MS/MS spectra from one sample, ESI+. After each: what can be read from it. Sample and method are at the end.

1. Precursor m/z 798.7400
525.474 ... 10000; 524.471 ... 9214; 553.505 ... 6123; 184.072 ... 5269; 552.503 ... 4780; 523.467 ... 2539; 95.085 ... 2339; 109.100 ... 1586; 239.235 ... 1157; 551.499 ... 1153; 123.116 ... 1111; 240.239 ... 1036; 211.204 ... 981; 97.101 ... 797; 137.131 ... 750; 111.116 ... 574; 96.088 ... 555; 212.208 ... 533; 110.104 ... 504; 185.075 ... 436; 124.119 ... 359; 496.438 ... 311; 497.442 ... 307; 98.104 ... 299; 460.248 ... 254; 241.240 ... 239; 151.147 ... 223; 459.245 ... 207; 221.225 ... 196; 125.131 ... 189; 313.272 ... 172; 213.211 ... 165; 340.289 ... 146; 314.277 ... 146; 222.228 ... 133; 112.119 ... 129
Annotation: Fragments with one fitting formula: 137.131 C10H17+, 123.116 C9H15+, 111.116 C8H15+, 109.100 C8H13+, 97.101 C7H13+, 95.085 C7H11+. Retention time: 68.0 min.

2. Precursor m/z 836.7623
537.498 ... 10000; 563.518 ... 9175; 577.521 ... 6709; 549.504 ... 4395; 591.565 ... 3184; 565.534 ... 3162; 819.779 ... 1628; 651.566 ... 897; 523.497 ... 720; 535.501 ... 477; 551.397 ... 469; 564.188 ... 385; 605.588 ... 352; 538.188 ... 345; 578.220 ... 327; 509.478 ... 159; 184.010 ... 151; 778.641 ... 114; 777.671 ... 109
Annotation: Tentative composition C52H102NO6+. This scan alone may not settle the call. Retention time: 68.1 min.

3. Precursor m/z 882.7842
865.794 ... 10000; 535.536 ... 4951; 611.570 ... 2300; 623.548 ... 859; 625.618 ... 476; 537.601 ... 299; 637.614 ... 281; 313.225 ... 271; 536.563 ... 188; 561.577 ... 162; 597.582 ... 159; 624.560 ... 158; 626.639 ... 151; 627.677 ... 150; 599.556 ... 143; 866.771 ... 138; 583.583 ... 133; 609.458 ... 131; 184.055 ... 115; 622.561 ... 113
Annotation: Tentative composition C57H104NO5+. This scan alone may not settle the call. Retention time: 68.1 min.

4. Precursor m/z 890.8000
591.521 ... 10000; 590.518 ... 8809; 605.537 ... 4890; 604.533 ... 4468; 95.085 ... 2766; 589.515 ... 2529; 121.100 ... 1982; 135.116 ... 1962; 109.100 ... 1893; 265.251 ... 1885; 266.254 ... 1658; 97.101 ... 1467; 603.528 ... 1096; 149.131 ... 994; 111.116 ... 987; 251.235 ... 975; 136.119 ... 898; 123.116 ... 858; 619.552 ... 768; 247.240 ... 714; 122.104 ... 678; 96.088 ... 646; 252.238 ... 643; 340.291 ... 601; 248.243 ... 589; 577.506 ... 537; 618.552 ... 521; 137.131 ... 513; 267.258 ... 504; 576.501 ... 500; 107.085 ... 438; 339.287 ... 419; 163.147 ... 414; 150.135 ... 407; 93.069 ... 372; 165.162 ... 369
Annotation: Tentative composition C56H106NO6+. The selected precursor is its M+2 isotope peak. Retention time: 68.2 min.

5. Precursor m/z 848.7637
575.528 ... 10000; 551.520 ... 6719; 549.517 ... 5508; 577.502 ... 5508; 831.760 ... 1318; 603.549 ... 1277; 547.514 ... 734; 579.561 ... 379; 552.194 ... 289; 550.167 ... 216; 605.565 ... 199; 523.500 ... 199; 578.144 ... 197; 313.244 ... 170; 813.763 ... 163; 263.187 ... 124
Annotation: Ion formula C53H102NO6+; adduct and structure open. This scan alone may not settle the call. Retention time: 68.3 min.

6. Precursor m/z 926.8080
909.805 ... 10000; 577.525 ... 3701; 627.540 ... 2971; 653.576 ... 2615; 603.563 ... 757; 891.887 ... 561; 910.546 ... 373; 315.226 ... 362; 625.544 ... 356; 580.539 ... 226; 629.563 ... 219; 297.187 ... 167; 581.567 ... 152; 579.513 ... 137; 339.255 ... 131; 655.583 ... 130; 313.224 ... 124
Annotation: Tentative composition C59H108NO6+. This scan alone may not settle the call. Estimated probability 0.72. Retention time: 68.3 min.
Peaks:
  m/z 909.805 C59H107NO5+•

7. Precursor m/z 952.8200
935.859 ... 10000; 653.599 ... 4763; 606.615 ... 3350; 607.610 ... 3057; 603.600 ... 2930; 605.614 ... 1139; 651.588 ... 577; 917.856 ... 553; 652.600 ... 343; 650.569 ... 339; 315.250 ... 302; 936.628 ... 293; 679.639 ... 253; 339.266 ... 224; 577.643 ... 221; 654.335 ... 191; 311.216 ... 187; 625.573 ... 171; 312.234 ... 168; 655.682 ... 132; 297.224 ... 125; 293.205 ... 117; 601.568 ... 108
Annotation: Tentative composition C61H110NO6+. This scan alone may not settle the call. Retention time: 68.3 min.

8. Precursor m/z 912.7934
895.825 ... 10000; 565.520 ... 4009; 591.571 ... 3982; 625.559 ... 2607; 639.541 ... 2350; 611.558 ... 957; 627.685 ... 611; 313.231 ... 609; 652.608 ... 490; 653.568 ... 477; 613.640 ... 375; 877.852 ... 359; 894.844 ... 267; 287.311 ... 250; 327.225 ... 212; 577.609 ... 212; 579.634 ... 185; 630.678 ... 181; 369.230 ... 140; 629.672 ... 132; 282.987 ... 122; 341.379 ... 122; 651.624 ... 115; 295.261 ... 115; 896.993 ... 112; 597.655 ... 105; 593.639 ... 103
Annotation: Tentative composition C58H106NO6+. Likely class: Glycerolipids. Estimated probability 0.74. Retention time: 68.4 min.
Peaks:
  m/z 565.520 C39H67NO+•
  m/z 591.571 C42H73N+•
  m/z 653.568 C40H77O6+

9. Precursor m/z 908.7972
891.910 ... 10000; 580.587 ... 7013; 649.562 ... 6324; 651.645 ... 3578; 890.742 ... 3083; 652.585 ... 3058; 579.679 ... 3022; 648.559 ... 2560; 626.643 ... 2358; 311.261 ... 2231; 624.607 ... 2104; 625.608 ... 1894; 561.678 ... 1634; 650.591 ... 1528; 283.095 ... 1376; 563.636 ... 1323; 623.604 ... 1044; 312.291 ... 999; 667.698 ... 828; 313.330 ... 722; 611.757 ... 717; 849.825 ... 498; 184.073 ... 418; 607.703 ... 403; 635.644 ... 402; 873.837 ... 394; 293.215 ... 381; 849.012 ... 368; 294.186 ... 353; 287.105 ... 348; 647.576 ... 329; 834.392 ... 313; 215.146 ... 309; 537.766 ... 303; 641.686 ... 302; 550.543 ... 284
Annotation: Tentative composition C59H106NO5+. This scan alone may not settle the call. Retention time: 68.4 min.

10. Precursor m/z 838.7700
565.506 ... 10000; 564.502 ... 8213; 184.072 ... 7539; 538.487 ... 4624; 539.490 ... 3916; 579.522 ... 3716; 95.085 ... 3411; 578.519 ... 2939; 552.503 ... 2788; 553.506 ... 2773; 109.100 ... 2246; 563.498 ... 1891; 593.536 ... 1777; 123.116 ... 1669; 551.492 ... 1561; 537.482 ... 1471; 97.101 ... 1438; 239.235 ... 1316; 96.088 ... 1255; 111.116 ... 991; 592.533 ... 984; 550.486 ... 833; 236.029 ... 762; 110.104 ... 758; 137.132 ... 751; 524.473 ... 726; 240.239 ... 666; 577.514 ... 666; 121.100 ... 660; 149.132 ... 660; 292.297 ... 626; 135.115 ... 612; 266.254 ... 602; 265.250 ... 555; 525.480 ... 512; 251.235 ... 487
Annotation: Fragments with one fitting formula: 137.132 C10H17+, 135.115 C10H15+, 123.116 C9H15+, 121.100 C9H13+, 111.116 C8H15+, 109.100 C8H13+, 97.101 C7H13+, 95.085 C7H11+. Retention time: 68.4 min.

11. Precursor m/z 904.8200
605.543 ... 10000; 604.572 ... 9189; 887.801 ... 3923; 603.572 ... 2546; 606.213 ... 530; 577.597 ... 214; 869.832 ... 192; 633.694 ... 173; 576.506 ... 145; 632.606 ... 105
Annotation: Tentative composition C57H108NO6+. The selected precursor is its M+2 isotope peak. Retention time: 68.6 min.

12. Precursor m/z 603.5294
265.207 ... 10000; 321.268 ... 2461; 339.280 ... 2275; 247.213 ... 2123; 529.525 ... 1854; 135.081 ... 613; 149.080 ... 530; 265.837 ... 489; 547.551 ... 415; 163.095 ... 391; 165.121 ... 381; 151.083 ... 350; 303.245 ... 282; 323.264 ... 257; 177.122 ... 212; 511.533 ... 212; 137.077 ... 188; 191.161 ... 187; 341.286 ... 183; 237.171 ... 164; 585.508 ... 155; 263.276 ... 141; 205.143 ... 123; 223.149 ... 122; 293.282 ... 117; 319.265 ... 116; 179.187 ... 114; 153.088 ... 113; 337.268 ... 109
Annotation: Tentative composition C39H71O4+. Much of the strong signal is not assigned to this ion. Retention time: 68.7 min.

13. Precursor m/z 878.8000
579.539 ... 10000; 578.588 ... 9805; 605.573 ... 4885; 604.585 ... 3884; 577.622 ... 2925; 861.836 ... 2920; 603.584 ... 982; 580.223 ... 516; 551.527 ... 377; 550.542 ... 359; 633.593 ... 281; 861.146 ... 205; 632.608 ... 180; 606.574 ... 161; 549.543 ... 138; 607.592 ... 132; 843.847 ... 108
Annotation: Tentative composition C55H106NO6+. The selected precursor is its M+2 isotope peak. Retention time: 68.7 min.

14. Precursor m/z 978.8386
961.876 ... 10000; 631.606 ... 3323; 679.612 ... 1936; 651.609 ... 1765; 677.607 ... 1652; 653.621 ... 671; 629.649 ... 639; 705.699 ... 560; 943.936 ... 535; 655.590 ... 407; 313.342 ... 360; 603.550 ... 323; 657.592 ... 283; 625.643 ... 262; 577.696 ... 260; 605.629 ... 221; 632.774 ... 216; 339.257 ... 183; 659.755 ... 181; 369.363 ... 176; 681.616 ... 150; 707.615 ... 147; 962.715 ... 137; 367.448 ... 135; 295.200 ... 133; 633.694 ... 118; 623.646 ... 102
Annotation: Tentative composition C63H112NO6+. This scan alone may not settle the call. Much of the strong signal is not assigned to this ion. Retention time: 68.8 min.

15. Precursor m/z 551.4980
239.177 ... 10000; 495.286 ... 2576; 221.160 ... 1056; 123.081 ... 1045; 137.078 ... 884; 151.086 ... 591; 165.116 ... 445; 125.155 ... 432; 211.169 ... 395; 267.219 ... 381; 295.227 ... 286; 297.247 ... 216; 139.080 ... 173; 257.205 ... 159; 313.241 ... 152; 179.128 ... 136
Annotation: Ion formula C35H67O4+; adduct and structure open. Likely class: Glycerolipids. This scan alone may not settle the call. Estimated probability 0.98. Retention time: 69.1 min.
Peaks:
  m/z 239.177 C18H23+

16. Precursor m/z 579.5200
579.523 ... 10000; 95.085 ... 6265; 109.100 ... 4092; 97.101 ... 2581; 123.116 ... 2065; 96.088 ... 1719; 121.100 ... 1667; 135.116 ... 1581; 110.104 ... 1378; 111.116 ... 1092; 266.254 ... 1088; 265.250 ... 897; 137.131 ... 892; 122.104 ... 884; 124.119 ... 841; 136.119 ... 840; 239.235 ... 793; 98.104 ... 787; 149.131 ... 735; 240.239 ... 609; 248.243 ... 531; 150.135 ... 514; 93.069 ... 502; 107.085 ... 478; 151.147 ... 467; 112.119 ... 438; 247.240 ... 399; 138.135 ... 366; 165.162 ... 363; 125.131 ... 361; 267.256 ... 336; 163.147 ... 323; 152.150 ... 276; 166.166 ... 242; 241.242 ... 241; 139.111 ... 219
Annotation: Candidate ion formulas, none certain: C39H67N2O+ (score 0.32, explains 63%). Fragments with one fitting formula: 165.162 C12H21+, 163.147 C12H19+, 151.147 C11H19+, 149.131 C11H17+, 137.131 C10H17+, 135.116 C10H15+, 125.131 C9H17+, 123.116 C9H15+, 121.100 C9H13+, 111.116 C8H15+, 109.100 C8H13+, 107.085 C8H11+, 97.101 C7H13+, 95.085 C7H11+, 93.069 C7H9+. Retention time: 69.1 min.

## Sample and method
Source: Homo sapiens
Acquired on: LTQ Orbitrap Velos
Preparation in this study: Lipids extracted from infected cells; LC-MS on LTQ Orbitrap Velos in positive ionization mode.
Strain: 2B4
Dose: MOI 5
Time: 60 h post-infection
Method: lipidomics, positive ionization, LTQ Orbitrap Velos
Material: cells
Treatment: icSARS-CoV infection
Data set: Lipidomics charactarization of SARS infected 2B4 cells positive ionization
Keywords: proteomics
